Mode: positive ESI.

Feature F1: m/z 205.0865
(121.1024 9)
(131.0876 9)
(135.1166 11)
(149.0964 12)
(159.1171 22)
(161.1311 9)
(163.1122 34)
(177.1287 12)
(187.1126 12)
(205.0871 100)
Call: Ion formula probably C12H13O3+. A better scan would help confirm this. Eluted at 790 s.

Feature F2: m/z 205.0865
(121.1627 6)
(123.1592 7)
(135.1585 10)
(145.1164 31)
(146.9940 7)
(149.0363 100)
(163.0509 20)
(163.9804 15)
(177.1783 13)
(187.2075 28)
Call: Ion formula probably C12H13O3+. A better scan would help confirm this. Some main peaks are unassigned, so the spectrum may be mixed. Eluted at 767 s.

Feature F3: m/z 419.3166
(116.0531 7)
(149.0238 100) "C8H5O3+"
(172.1165 3)
(358.4432 4)
Call: Ion C26H43O4+, likely [M+H]+ of C26H42O4; structure open. Likely class: Benzene and substituted derivatives. (p = 0.84). Eluted at 793 s.
Structure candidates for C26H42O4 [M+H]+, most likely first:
- Diisononyl phthalate, CC(C)CCCCCCOC(=O)c1ccccc1C(=O)OCCCCCCC(C)C 13%
- CCCCC(C)COC(=O)c1ccccc1C(=O)OCCC(C)CC(C)CCCC 10%
- Dinonyl phthalate, CCCCCCCCCOC(=O)c1ccccc1C(=O)OCCCCCCCCC 8%
- Octyl decyl phthalate, CCCCCCCCCCOC(=O)c1ccccc1C(=O)OCCCCCCCC 7%
- 1-O-heptyl 2-O-(9-methyldecyl) benzene-1,2-dicarboxylate, CCCCCCCOC(=O)c1ccccc1C(=O)OCCCCCCCCC(C)C 5%
- other 57%

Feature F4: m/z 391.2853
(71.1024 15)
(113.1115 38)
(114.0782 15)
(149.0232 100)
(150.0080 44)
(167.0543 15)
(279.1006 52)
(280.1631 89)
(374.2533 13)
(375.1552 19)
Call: Ion formula probably C24H39O4+. Some main peaks are unassigned, so the spectrum may be mixed. Eluted at 770 s.

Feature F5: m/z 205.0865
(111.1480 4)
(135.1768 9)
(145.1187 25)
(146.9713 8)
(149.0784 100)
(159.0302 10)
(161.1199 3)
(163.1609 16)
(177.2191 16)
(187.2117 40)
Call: Ion formula probably C12H13O3+. A better scan would help confirm this. Some main peaks are unassigned, so the spectrum may be mixed. Eluted at 790 s.

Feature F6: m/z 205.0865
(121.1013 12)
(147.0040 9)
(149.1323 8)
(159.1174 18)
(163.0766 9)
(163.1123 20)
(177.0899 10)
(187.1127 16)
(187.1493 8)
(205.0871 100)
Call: Ion formula probably C12H13O3+. A better scan would help confirm this. Eluted at 767 s.

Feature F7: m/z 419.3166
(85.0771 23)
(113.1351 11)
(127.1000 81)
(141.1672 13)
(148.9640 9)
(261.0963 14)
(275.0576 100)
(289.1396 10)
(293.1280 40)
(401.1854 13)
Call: Ion formula probably C26H43O4+. A better scan would help confirm this. Some main peaks are unassigned, so the spectrum may be mixed. Eluted at 794 s.

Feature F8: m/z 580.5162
(117.0550 4) "C5H9O3+"
(133.0863 100)
(177.1126 37)
(184.0736 5)
(195.1232 9) "C8H19O5+"
(239.1499 10) "C10H23O6+"
(283.1758 58) "C12H27O7+"
(423.3328 4)
Call: Ion C32H70NO7+, likely [M+NH4]+ of C32H66O7; structure open. Likely class: Organooxygen compounds. (p = 0.74). Eluted at 797 s.
Structure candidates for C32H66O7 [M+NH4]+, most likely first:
- CCCCCCCCCCOCCOCCOCCOCCOCCOCCOCCCCCCCCCC 28%
- CCCCCCCCCCCCCCCCCCCCOCCOCCOCCOCCOCCOCCO (in silico) 6%
- other 66%

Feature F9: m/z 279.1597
(149.0238 100) "C8H5O3+ (loss of C8H18O)"
(279.1571 5) "precursor"
Call: Ion C16H23O4+, likely [M+H]+ of C16H22O4; structure open. Likely class: Benzene and substituted derivatives. (p = 0.77). Eluted at 786 s.
Structure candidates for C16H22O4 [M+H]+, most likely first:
- Dibutyl phthalate, CCCCOC(=O)c1ccccc1C(=O)OCCCC 27%
- Diisobutyl phthalate, CC(C)COC(=O)c1ccccc1C(=O)OCC(C)C 7%
- Octyl hydrogen phthalate, CCCCCCCCOC(=O)c1ccccc1C(=O)O 6%
- other 60%

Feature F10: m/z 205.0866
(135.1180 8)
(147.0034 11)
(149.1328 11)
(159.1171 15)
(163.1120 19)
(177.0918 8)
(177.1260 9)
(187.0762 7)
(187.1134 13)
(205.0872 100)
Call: Ion formula probably C12H13O3+. A better scan would help confirm this. Eluted at 759 s.

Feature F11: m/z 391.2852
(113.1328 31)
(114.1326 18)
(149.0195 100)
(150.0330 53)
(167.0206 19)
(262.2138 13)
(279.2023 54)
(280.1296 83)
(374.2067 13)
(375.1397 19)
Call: Ion C24H39O4+, likely [M+H]+ of C24H38O4; structure open. Some main peaks are unassigned, so the spectrum may be mixed. Eluted at 779 s.

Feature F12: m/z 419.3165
(116.0531 10)
(149.0237 100) "C8H5O3+"
(167.0342 3)
(172.1155 5)
(173.1194 4)
(358.4435 6)
Call: Ion C26H43O4+, likely [M+H]+ of C26H42O4; structure open. Likely class: Benzene and substituted derivatives. (p = 0.82). Eluted at 783 s.
Structure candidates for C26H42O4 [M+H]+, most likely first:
- Diisononyl phthalate, CC(C)CCCCCCOC(=O)c1ccccc1C(=O)OCCCCCCC(C)C 13%
- Dinonyl phthalate, CCCCCCCCCOC(=O)c1ccccc1C(=O)OCCCCCCCCC 8%
- Octyl decyl phthalate, CCCCCCCCCCOC(=O)c1ccccc1C(=O)OCCCCCCCC 7%
- 1-O-heptyl 2-O-(9-methyldecyl) benzene-1,2-dicarboxylate, CCCCCCCOC(=O)c1ccccc1C(=O)OCCCCCCCCC(C)C 5%
- bis(2-ethylheptyl) benzene-1,2-dicarboxylate, CCCCCC(CC)COC(=O)c1ccccc1C(=O)OCC(CC)CCCCC 5%
- other 62%

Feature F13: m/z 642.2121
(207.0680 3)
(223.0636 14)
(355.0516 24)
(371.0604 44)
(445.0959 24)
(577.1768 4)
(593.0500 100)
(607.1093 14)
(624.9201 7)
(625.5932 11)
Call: Likely siloxane background ion. A better scan would help confirm this. (p = 0.93). Eluted at 782 s.

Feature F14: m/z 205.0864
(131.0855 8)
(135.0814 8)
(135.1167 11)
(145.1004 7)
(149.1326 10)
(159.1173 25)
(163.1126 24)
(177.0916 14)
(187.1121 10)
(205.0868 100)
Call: Ion formula probably C12H13O3+. A better scan would help confirm this. Eluted at 777 s.

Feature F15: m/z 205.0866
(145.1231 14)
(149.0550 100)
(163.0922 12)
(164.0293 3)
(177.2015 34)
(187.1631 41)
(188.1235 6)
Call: Ion formula probably C12H13O3+. A better scan would help confirm this. Some main peaks are unassigned, so the spectrum may be mixed. Eluted at 759 s.

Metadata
Mass spectrometer: LTQ Velos ETD
Method: LC-MS/MS lipidomics, positive mode
Run type: pooled QC
Title: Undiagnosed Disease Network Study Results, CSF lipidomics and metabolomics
